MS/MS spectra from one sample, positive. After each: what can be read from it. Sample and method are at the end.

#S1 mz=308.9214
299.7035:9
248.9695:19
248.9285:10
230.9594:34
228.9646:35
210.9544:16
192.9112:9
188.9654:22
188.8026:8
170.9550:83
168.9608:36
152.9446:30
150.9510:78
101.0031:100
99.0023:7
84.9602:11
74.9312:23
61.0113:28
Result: Reads as inorganic or metal-containing ion. Confidence 0.80. RT 23 s.

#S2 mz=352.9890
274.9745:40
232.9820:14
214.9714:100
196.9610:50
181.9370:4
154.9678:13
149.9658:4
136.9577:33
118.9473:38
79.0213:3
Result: Reads as inorganic or metal-containing ion. Confidence 0.80. RT 24 s.

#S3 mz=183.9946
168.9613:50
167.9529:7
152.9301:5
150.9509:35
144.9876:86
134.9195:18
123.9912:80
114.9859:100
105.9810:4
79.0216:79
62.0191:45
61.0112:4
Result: Reads as inorganic or metal-containing ion. Confidence 0.80. RT 26 s.

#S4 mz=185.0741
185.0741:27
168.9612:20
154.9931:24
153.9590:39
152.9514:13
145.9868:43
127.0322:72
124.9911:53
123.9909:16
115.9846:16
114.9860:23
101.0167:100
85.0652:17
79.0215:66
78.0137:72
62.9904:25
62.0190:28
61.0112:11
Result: Likely formula C8H12N2OS ([M+H]+, ion C8H13N2OS+). Confidence 0.86. RT 27 s.
Peak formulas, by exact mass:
  185.0741: C8H13N2OS+ precursor
  127.0322: C5H7N2S+ (C3H6O lost)
  101.0167: C3H5N2S+ (C5H8O lost)
  85.0652: C5H9O+
  79.0215: C2H7OS+
  62.9904: CH3OS+
  61.0112: C2H5S+

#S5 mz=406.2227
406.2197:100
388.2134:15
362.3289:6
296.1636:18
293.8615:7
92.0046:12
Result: Best ion formula, uncertain: C22H32NO6+. Confidence 0.77. RT 37 s.
Possible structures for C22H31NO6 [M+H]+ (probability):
  Tuberostemonone, CCC1C2CCCCN(C2=O)C(C2CC(C)C(=O)O2)CC(=O)C2C(C)C(=O)OC12 (0.09)
  COC1C2CC3C1C1(CC2O)OCOC12C(O)C1C4(C)C=NC2C31C(OC)CC4 (0.06)
  not listed (0.85)
Peak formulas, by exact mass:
  406.2197: C22H32NO6+ precursor
  388.2134: C22H30NO5+ (H2O lost)
  296.1636: C19H22NO2+

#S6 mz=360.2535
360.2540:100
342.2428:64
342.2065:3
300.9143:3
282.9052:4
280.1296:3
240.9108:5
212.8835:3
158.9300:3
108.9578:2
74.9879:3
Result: Tentatively Napelline, C=C1C2CC3(C1O)C1CC4C5(C)CCC(O)C4(C1N(CC)C5)C3CC2O (C22H33NO3, [M+H]+). Confidence 0.51. RT 43 s.
Possible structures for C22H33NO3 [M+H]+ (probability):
  Napelline, C=C1C2CC3(C1O)C1CC4C5(C)CCC(O)C4(C1N(CC)C5)C3CC2O (0.51)
  not listed (0.49)
Peak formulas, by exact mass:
  360.2540: C22H34NO3+ precursor
  342.2428: C22H32NO2+ (H2O lost)

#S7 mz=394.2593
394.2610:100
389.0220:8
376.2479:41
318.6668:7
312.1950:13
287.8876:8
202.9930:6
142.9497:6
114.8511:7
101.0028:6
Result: Best ion formula, uncertain: C22H36NO5+. Confidence 0.80. RT 44 s.
Possible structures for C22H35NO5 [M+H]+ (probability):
  CCN1CC2(C)CCC(O)C34C1C(C(O)C23)C12CC(CCC14)C(O)(CO)C2O (0.22)
  not listed (0.78)
Peak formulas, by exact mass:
  394.2610: C22H36NO5+ precursor
  376.2479: C22H34NO4+ (H2O lost)
  312.1950: C20H26NO2+ (C2H10O3 lost)

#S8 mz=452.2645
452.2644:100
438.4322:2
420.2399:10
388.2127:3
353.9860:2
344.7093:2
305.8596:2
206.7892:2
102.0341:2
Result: Formula candidates: C24H38NO7+ (score 0.17, explains 47%). Mass differences fit CH4O to 420.2399. Low-mass fragments fit 102.0341 C7H4N+. RT 46 s.

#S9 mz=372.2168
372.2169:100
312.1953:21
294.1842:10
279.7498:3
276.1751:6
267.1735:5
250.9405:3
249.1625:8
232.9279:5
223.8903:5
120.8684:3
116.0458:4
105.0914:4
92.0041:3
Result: Best ion formula, uncertain: C22H30NO4+. Confidence 0.70. RT 47 s.
Peak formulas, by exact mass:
  372.2169: C22H30NO4+ precursor
  312.1953: C20H26NO2+ (C2H4O2 lost)
  294.1842: C20H24NO+ (C2H6O3 lost)
  276.1751: C20H22N+ (C2H8O4 lost)
  267.1735: C19H23O+
  249.1625: C19H21+
  105.0914: C5H13O2+

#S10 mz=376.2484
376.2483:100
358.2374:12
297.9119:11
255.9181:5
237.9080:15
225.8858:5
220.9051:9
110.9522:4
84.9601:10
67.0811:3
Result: Likely formula C22H33NO4 ([M+H]+, ion C22H34NO4+). RT 48 s.

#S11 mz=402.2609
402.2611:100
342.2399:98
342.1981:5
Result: Best ion formula, uncertain: C22H37NNaO4+. Confidence 0.87. RT 63 s.
Peak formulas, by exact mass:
  402.2611: C22H37NNaO4+ precursor
  342.2399: C20H33NNaO2+ (C2H4O2 lost)

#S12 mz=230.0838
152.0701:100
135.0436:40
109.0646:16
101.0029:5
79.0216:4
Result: Formula candidates: C10H16NO3S+ (score 0.77, explains 80%). The first would be C10H15NO3S as [M+H]+. Assuming C10H16NO3S+: peaks explained: 152.0701 C8H10NO2+, 135.0436 C8H7O2+, 109.0646 C7H9O+, 79.0216 C2H7OS+. RT 70 s.

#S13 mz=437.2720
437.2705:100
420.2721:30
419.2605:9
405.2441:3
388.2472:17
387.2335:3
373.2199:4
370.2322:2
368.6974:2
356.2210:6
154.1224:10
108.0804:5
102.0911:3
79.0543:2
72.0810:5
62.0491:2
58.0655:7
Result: Mass differences fit H2O to 419.2605, CH4O to 405.2441. Low-mass fragments fit 108.0804 C7H10N+, 79.0543 C6H7+, 72.0810 C4H10N+, 58.0655 C3H8N+. RT 72 s.

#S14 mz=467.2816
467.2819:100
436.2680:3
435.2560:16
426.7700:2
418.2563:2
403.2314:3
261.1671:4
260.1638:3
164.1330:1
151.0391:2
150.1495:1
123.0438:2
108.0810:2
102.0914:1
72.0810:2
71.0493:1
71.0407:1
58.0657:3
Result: Mass differences fit CH4O to 435.2560. Low-mass fragments fit 108.0810 C7H10N+, 72.0810 C4H10N+, 58.0657 C3H8N+. RT 73 s.

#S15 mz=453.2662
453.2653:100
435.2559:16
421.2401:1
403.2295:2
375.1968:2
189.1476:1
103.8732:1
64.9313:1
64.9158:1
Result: Formula candidates: C25H41O5S+ (score 0.70, explains 76%). Assuming C25H41O5S+: peaks explained: 435.2559 C25H39O4S+, 421.2401 C24H37O4S+, 403.2295 C24H35O3S+, 375.1968 C22H31O3S+, 189.1476 C10H21O3+. Mass differences fit H2O to 435.2559. RT 75 s.

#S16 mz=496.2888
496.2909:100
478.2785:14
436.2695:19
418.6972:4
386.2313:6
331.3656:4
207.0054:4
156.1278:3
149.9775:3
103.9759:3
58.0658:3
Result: Mass differences fit H2O to 478.2785, C2H4O2 to 436.2695. Low-mass fragments fit 58.0658 C3H8N+. RT 76 s.

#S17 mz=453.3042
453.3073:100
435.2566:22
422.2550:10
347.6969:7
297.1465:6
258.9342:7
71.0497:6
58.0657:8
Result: Low-mass fragments fit 71.0497 C4H7O+, 58.0657 C3H8N+. RT 76 s.

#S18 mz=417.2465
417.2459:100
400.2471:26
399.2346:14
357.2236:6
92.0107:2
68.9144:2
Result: The ion is C24H34NO5+. What was isolated is the M+1 isotope of that ion. RT 79 s.

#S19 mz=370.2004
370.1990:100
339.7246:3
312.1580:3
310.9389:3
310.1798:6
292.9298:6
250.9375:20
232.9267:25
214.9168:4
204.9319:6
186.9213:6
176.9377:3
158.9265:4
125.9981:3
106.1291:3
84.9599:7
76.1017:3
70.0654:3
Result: Mass differences fit C2H4O2 to 310.1798. Low-mass fragments fit 70.0654 C4H8N+. RT 79 s.

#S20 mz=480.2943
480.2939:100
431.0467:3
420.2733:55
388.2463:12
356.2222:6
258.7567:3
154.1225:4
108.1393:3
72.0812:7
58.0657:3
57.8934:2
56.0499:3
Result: Best ion formula, uncertain: C26H42NO7+. Confidence 0.59. RT 82 s.
Possible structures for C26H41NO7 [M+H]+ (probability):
  CCN1CC2(COC)CCC(O)C34C5CC6C(OC)CC(OC(C)=O)(C5C6O)C(C(OC)C23)C14 (0.16)
  CCN1CC2(OC(C)=O)CCC(OC)C34C5CC6C(OC)CC(O)(C5C6OC)C(C(OC)C23)C14 (0.04)
  CCN1CC2(COC)CCC(OC)C34C5CC6C(OC)CC(O)(C(CC23)C14)C5C6(O)OC(C)=O (0.03)
  not listed (0.77)
Peak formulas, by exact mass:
  480.2939: C26H42NO7+ precursor
  420.2733: C24H38NO5+ (C2H4O2 lost)
  388.2463: C23H34NO4+ (C3H8O3 lost)
  154.1225: C9H16NO+
  72.0812: C4H10N+
  58.0657: C3H8N+
  56.0499: C3H6N+

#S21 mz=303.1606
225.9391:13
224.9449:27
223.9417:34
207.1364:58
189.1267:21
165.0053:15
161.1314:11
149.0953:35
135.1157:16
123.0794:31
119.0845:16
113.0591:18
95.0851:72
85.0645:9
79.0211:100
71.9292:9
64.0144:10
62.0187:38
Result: Low-mass fragments fit 95.0851 C7H11+. RT 85 s.

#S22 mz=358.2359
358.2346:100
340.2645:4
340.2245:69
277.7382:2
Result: Formula candidates: C17H32N3O5+ (score 0.23, explains 57%). Mass differences fit H2O to 340.2245. RT 89 s.

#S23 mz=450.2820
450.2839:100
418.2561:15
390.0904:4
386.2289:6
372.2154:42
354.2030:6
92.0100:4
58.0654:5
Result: Best ion formula, uncertain: C23H41NNaO6+. Confidence 0.53. RT 91 s.
Peak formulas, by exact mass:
  450.2839: C23H41NNaO6+ precursor
  418.2561: C22H37NNaO5+ (CH4O lost)
  92.0100: C3H3NNaO+
  58.0654: C3H8N+

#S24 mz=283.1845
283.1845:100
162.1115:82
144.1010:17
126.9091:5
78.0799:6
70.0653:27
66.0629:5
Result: Likely Bis-tris propane, OCC(CO)(CO)NCCCNC(CO)(CO)CO (C11H26N2O6, [M+H]+). Confidence 0.72. RT 91 s.
Possible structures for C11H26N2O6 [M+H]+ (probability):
  Bis-tris propane, OCC(CO)(CO)NCCCNC(CO)(CO)CO (0.72)
  not listed (0.28)
Peak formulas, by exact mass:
  283.1845: C11H27N2O6+ precursor
  162.1115: C7H16NO3+ (*CCCNC(CO)(CO)CO)
  144.1010: C7H14NO2+
  70.0653: C4H8N+

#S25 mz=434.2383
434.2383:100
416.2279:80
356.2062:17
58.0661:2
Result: Formula candidates: C20H36NO9+ (score 0.86, explains 71%). The first would be C20H35NO9 as [M+H]+. Assuming C20H36NO9+: fragments: 416.2279 C20H34NO8+, 356.2062 C18H30NO6+. Mass differences fit H2O to 416.2279. RT 96 s.

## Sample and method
MS platform: LTQ Orbitrap
Preparation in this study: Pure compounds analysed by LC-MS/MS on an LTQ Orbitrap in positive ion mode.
Method: LTQ Orbitrap, positive mode
Run type: standard
Material: pure plant-isolated natural compound
Project: MSMS-Chooser-[PF078-Stds-01]
Accession: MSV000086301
